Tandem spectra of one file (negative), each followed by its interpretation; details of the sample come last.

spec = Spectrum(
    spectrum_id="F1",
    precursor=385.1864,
    peaks=[(59.0138,999,"C2H3O2-"),(113.0609,323,"C6H9O2-"),(305.7711,297)]
)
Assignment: Best ion formula, uncertain: C19H29O8-. The spectrum may be mixed. Observed at 9.0 min. Collision energy 30.

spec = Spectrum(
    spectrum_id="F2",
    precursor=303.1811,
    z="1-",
    peaks=[(59.0138,999,"C2H3O2-"),(63.0964,173),(84.8764,223),(87.0087,302,"C3H3O3-"),(109.0581,184),(110.0599,169),(112.1073,181),(179.1007,167)]
)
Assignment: Best ion formula, uncertain: C15H27O6-. The spectrum may be mixed. Observed at 9.0 min. Collision energy 30.

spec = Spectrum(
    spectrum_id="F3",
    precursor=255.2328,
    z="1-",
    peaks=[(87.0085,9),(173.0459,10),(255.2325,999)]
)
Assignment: Best ion formula, uncertain: C16H31O2-. A better scan would help confirm this. Observed at 9.0 min. Collision energy 30.

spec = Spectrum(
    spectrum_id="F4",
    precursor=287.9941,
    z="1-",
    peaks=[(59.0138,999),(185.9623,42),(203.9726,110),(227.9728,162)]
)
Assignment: Losses from the precursor: C2H4O2 to 227.9728. Observed at 9.0 min. Collision energy 30.

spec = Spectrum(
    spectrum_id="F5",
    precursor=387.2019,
    peaks=[(59.0137,999,"C2H3O2-"),(97.0663,174,"C6H9O-"),(141.0173,302),(143.0724,172),(245.9063,161),(255.9435,166),(387.2048,404,"C19H31O8- (precursor)")]
)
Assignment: Ion formula C19H31O8-; adduct and structure open. A better scan would help confirm this. The spectrum may be mixed. Observed at 9.1 min. Collision energy 30.

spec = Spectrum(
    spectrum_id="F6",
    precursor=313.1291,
    peaks=[(52.9956,187),(59.0139,999,"C2H3O2-"),(87.0090,259,"C3H3O3-"),(91.0221,237),(270.9730,170)]
)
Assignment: Best ion formula, uncertain: C15H21O7-. The spectrum may be mixed. Observed at 9.1 min. Collision energy 30.

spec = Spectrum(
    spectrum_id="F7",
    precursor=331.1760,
    peaks=[(59.0138,999,"C2H3O2-"),(88.8994,74),(139.0761,77,"C8H11O2- (C8H16O5 lost)"),(267.9292,76),(271.1185,133,"C13H19O6- (C3H8O lost)"),(331.1765,171,"C16H27O7- (precursor)")]
)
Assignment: Best ion formula, uncertain: C16H27O7-. The spectrum may be mixed. Observed at 9.1 min. Collision energy 30.

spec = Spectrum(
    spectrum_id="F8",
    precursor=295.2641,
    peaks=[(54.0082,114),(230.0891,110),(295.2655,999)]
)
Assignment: Best ion formula, uncertain: C19H35O2-. Possibly formed in the source. The spectrum may be mixed. Observed at 9.1 min. Collision energy 30.

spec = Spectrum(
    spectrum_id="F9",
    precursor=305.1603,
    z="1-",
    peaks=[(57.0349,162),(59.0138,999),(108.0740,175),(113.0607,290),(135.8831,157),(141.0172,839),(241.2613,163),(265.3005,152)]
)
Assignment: Best ion formula, uncertain: C14H25O7-. A better scan would help confirm this. Some main peaks are unassigned, so the spectrum may be mixed. The spectrum may be mixed. Observed at 9.1 min. Collision energy 30.

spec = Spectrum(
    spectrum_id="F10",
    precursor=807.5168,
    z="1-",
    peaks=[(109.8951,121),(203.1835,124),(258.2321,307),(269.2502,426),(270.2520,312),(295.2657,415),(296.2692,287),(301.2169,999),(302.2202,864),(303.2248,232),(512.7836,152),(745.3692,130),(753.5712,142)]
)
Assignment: Best ion formula, uncertain: C45H76O10P-. Observed at 9.1 min. Collision energy 30.

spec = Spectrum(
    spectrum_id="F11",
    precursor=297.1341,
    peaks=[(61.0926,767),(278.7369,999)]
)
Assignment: Best ion formula, uncertain: C15H21O6-. A better scan would help confirm this. The spectrum may be mixed. Observed at 9.1 min. Collision energy 30.

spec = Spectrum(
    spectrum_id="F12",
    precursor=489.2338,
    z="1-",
    peaks=[(59.0139,999,"C2H3O2-"),(87.0086,464,"C3H3O3-"),(99.0447,414,"C5H7O2-"),(137.0594,436),(144.0501,406),(181.1391,369),(319.1967,380)]
)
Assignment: Best ion formula, uncertain: C23H37O11-. A better scan would help confirm this. The spectrum may be mixed. Observed at 9.1 min. Collision energy 30.

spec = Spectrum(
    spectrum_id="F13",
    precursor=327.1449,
    peaks=[(59.0140,999,"C2H3O2-"),(270.9654,365),(309.2435,509)]
)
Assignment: Best ion formula, uncertain: C16H23O7-. A better scan would help confirm this. The spectrum may be mixed. Observed at 9.1 min. Collision energy 30.

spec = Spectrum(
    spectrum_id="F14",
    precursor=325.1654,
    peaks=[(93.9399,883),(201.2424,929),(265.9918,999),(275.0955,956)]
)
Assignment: Best ion formula, uncertain: C17H25O6-. This ion alone may not settle the call. The spectrum may be mixed. Observed at 9.1 min. Collision energy 30.

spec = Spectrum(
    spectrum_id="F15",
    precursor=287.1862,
    peaks=[(59.0137,999,"C2H3O2-"),(99.0457,33),(203.9735,154),(227.9737,132),(244.8101,40)]
)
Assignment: Best ion formula, uncertain: C15H27O5-. This ion alone may not settle the call. The spectrum may be mixed. Observed at 9.1 min. Collision energy 30.

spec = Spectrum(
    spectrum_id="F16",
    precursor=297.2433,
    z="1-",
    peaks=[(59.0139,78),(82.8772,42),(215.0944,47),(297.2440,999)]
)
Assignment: Best ion formula, uncertain: C18H33O3-. Observed at 9.1 min. Collision energy 30.

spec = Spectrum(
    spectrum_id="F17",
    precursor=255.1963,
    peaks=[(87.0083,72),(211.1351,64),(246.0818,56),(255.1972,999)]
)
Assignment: Best ion formula, uncertain: C15H27O3-. The spectrum may be mixed. Observed at 9.1 min. Collision energy 30.

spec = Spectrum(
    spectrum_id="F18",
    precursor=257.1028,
    peaks=[(59.0138,427,"C2H3O2- (C10H14O4 lost)"),(87.0091,462,"C3H3O3- (C9H14O3 lost)"),(89.0150,338),(97.0660,429,"C6H9O- (C6H8O5 lost)"),(153.0923,435,"C9H13O2- (C3H4O4 lost)"),(160.1558,358),(190.1854,345),(200.2430,327),(213.1127,506,"C11H17O4- (CO2 lost)"),(257.1034,999,"C12H17O6- (precursor)")]
)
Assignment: Best ion formula, uncertain: C12H17O6-. The spectrum may be mixed. Observed at 9.1 min. Collision energy 30.

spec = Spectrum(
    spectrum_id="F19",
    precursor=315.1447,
    peaks=[(59.0138,999,"C2H3O2-"),(80.0770,136),(87.0086,236,"C3H3O3-"),(105.0441,139),(255.2329,142),(315.1441,267,"C15H23O7- (precursor)")]
)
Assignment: Ion formula C15H23O7-; adduct and structure open. A better scan would help confirm this. Observed at 9.1 min. Collision energy 30.

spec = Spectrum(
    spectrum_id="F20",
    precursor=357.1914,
    peaks=[(59.0139,999,"C2H3O2-"),(60.0389,275),(252.0932,226),(323.9503,270)]
)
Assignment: Best ion formula, uncertain: C18H29O7-. The spectrum may be mixed. Observed at 9.1 min. Collision energy 30.

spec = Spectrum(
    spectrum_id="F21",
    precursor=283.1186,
    peaks=[(57.0344,757,"C3H5O-"),(59.0136,721,"C2H3O2-"),(83.0503,999,"C5H7O-"),(239.1668,712),(265.1831,794)]
)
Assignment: Best ion formula, uncertain: C14H19O6-. The spectrum may be mixed. Observed at 9.1 min. Collision energy 30.

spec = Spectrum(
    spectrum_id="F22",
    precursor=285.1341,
    peaks=[(57.0344,485,"C3H5O-"),(59.0141,999,"C2H3O2-"),(87.0089,487,"C3H3O3- (C11H18O3 lost)"),(94.9937,401),(121.0304,419,"C7H5O2- (C7H16O4 lost)"),(285.1334,589,"C14H21O6- (precursor)")]
)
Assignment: Best ion formula, uncertain: C14H21O6-. The spectrum may be mixed. Observed at 9.1 min. Collision energy 30.

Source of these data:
Species: Caenorhabditis elegans
MS platform: Thermo Orbitrap ID-X Tribrid
Method: negative mode lipidomics, C18
Material: whole worms (day 1 adults)
Medium: NGM plates with OP50, 51 mM NaCl
Time: day 1 adult
Genotype: osm-8(dr170) mutant
This injection: sample source: C.Elegans tissue
Project: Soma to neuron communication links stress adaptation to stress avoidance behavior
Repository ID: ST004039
